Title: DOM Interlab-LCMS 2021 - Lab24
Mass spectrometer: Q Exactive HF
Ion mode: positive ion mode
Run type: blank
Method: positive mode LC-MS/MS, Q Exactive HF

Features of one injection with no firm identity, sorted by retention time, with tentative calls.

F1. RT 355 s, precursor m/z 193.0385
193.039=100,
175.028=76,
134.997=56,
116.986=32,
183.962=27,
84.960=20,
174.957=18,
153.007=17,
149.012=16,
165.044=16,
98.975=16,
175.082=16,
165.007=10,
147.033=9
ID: Probably not a sample metabolite as such: calcium adduct ion, CaC5H13O5+. (p = 0.79)

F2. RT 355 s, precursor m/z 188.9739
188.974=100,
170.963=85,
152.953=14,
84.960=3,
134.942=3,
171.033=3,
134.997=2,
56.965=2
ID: Likely inorganic or metal-containing ion. (p = 0.80)

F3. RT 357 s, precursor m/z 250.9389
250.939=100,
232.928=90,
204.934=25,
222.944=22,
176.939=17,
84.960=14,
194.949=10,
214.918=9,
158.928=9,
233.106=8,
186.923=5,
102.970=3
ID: Likely inorganic or metal-containing ion. (p = 0.80)

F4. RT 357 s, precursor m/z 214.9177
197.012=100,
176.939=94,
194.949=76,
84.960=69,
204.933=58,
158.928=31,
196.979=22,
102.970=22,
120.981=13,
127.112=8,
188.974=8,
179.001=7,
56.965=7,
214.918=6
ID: Likely inorganic or metal-containing ion. (p = 0.80)

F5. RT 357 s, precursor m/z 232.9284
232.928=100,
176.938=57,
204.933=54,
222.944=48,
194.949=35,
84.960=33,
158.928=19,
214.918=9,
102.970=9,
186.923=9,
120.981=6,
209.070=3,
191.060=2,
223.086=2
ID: Likely inorganic or metal-containing ion. (p = 0.80)

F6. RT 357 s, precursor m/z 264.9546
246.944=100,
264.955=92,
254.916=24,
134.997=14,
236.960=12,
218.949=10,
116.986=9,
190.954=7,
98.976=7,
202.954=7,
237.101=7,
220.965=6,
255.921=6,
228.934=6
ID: Likely inorganic or metal-containing ion. (p = 0.80)

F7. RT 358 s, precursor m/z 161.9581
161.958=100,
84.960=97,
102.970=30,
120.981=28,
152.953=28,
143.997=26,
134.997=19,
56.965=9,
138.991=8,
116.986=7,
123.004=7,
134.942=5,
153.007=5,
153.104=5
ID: Likely inorganic or metal-containing ion. (p = 0.80)

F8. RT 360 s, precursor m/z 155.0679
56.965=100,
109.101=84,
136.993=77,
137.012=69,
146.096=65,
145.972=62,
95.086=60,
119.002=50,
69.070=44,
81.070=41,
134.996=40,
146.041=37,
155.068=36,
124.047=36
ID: Best ion formula, uncertain: C6H12NaO3+. This scan alone may not settle the call. Some main peaks are unassigned, so the spectrum may be mixed.

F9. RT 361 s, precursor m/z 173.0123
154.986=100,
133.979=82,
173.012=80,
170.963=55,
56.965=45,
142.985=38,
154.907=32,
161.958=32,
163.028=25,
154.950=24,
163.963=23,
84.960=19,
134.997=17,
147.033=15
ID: Likely inorganic or metal-containing ion. (p = 0.80)

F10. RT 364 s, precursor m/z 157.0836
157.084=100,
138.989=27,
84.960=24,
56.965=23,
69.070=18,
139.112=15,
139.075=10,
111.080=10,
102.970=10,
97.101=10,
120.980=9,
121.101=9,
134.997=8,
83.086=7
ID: Best ion formula, uncertain: C6H14NaO3+. This scan alone may not settle the call.

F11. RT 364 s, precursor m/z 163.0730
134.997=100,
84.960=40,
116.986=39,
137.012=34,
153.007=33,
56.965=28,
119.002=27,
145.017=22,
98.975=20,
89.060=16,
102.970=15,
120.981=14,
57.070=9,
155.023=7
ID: Low-mass fragments fit 89.060 C4H9O2+, 57.070 C4H9+. Commonly read as 89.060 (polyethylene glycol unit), though other structures fit. Formula: undetermined. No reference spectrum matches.

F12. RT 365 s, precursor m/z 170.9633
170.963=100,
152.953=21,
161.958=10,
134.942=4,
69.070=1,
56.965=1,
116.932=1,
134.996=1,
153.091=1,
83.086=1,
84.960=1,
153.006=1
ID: Likely metal adduct ion. (p = 0.81)

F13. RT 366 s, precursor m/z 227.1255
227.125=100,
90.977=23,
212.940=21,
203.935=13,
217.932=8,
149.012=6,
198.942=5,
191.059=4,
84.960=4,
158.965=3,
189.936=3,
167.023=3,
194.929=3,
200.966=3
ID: The ion is C10H20NaO4+. Another ion of the same compound would help confirm this.

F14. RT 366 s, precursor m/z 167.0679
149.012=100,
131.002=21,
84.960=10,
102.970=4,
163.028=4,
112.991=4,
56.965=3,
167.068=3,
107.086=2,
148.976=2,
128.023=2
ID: Best ion formula, uncertain: C7H12NaO3+. Another ion of the same compound would help confirm this. Some main peaks are unassigned, so the spectrum may be mixed.

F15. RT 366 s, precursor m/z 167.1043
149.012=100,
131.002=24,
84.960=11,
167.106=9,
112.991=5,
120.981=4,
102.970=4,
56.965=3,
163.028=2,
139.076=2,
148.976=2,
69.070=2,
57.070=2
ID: Best ion formula, uncertain: C8H16NaO2+. Another ion of the same compound would help confirm this. Some main peaks are unassigned, so the spectrum may be mixed.

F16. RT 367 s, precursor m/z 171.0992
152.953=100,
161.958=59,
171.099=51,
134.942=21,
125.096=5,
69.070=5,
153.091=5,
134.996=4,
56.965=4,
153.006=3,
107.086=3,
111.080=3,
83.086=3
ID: Formula: undetermined. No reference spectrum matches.

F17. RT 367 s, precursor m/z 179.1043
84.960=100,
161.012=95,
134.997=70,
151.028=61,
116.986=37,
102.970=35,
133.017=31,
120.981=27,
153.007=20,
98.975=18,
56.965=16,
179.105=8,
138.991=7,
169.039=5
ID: The ion is C9H16NaO2+. Another ion of the same compound would help confirm this. Some main peaks are unassigned, so the spectrum may be mixed.

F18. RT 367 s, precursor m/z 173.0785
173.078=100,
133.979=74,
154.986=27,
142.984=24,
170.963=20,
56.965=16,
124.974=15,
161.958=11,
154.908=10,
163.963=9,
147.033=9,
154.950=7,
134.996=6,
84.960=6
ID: Best ion formula, uncertain: C6H14NaO4+. This scan alone may not settle the call.

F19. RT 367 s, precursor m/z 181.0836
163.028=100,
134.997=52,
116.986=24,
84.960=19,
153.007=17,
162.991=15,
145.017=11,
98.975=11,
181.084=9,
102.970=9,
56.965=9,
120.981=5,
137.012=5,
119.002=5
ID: The ion is C8H14NaO3+. Another ion of the same compound would help confirm this. Some main peaks are unassigned, so the spectrum may be mixed.

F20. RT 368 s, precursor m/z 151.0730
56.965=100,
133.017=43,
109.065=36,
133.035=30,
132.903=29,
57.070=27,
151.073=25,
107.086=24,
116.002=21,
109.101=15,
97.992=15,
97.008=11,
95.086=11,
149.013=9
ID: Low-mass fragments fit 109.065 C7H9O+, 95.086 C7H11+, 57.070 C4H9+. Formula: undetermined. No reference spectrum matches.

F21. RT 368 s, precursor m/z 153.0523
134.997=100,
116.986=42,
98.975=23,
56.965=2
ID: Best ion formula, uncertain: C6H10NaO3+. Another ion of the same compound would help confirm this. Some main peaks are unassigned, so the spectrum may be mixed.

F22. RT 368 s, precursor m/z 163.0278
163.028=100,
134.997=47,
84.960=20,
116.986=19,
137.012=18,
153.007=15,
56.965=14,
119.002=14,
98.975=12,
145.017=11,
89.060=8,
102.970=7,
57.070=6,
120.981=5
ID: Probably not a sample metabolite as such: calcium adduct ion, CaC4H11O4+. (p = 0.80)

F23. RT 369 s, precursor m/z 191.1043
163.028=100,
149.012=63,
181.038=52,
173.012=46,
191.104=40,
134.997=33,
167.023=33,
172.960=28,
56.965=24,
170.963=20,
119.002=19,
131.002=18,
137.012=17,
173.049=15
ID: Best ion formula, uncertain: C10H16NaO2+. This scan alone may not settle the call.

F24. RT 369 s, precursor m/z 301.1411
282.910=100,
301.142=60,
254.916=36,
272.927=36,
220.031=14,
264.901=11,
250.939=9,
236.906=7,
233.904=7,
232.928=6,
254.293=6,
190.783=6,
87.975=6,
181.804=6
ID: The ion is C16H22NaO4+. Another ion of the same compound would help confirm this. Some main peaks are unassigned, so the spectrum may be mixed.

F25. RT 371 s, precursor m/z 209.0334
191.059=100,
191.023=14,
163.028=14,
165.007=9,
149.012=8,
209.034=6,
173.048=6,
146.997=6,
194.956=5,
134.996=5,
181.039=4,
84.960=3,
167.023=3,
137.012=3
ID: Likely metal adduct ion. (p = 0.79)

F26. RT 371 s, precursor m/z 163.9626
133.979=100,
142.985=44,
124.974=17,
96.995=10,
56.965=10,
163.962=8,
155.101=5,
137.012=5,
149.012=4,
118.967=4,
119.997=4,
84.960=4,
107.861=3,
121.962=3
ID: Likely inorganic or metal-containing ion. (p = 0.80)

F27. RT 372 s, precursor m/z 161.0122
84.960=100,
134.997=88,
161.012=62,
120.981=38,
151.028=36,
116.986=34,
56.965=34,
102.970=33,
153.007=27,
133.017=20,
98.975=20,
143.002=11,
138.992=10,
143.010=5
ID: Probably not a sample metabolite as such: calcium adduct ion, CaC4H9O4+. (p = 0.86)

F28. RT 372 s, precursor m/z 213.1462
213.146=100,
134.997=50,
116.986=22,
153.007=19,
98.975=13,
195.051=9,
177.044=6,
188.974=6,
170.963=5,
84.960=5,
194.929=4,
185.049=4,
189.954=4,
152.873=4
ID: Best ion formula, uncertain: C10H22NaO3+. Another ion of the same compound would help confirm this.

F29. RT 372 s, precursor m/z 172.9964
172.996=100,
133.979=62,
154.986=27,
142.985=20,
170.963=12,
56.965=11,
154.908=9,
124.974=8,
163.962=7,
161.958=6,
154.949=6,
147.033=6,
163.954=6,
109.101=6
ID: Likely inorganic or metal-containing ion. (p = 0.80)
